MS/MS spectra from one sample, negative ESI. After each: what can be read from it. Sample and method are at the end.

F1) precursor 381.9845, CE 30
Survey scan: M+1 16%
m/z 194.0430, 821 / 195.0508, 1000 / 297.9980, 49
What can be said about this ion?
No confident match or formula. tR 4.5 min.

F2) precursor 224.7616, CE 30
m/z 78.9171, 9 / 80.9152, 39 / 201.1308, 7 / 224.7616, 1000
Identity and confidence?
Likely inorganic or metal-containing ion. Estimated probability 0.80. tR 4.6 min.

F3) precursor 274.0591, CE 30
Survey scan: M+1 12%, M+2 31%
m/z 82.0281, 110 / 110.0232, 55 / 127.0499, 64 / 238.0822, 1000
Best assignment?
Precursor loses HCl to 238.0822. Assigned ions: 238.0822 C10H12N3O4-, 127.0499 C5H7N2O2-, 82.0281 C4H4NO-. [M+Cl]- of C10H13N3O4; a weak lead is N-(2,6-dioxopiperidin-3-yl)-5-oxopyrrolidine-2-carboxamide, O=C1CCC(NC(=O)C2CCC(=O)N2)C(=O)N1 or something close to it. Estimated probability 0.61. tR 4.1 min.
Ranked candidates for C10H13N3O4 [M+Cl]-: N-(2,6-dioxopiperidin-3-yl)-5-oxopyrrolidine-2-carboxamide, O=C1CCC(NC(=O)C2CCC(=O)N2)C(=O)N1, p=0.61 | other, p=0.39

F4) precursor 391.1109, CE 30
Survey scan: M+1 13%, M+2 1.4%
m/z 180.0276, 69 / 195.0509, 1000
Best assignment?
Peaks explained: 195.0509 C7H7N4O3-, 180.0276 C8H6NO4-. Tentative composition C14H15N8O6-. Estimated probability 0.81. tR 4.5 min.

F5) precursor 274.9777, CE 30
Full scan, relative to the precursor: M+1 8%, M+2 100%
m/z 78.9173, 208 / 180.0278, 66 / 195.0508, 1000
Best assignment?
Tentative formulas, best first: C7H8BrN4O3- (score 0.66, explains 75%). If right, neutral C7H9BrN4O3, [M-H]-. Under C7H8BrN4O3-: main product ions: 195.0508 C7H7N4O3-, 78.9173 Br-. tR 4.5 min.

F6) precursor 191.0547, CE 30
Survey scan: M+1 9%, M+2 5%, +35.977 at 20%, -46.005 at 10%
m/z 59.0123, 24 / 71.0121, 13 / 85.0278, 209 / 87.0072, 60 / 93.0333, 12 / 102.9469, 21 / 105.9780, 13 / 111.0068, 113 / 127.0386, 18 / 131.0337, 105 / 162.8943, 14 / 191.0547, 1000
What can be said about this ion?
Precursor loses C2H4O2 to 131.0337, C5H8O4 to 59.0123. Ion formula C7H11O6-; adduct and structure open. A better scan would help confirm this. Estimated probability 0.94. tR 4.3 min.

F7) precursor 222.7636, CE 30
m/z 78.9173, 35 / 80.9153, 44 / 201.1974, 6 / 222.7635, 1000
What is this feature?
Likely inorganic or metal-containing ion. A better scan would help confirm this. Estimated probability 0.78. tR 4.6 min.

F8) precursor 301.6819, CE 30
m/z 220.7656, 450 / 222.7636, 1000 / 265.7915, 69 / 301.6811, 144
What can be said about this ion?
Likely inorganic or metal-containing ion. Estimated probability 0.80. tR 4.5 min.

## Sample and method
Sample origin: Homo sapiens
Instrument: Thermo Q Exactive Plus Orbitrap
Sample: material: jejunum lumen supernatant; time: time point 14; method: HILIC, negative mode; factor: Time point 14
Data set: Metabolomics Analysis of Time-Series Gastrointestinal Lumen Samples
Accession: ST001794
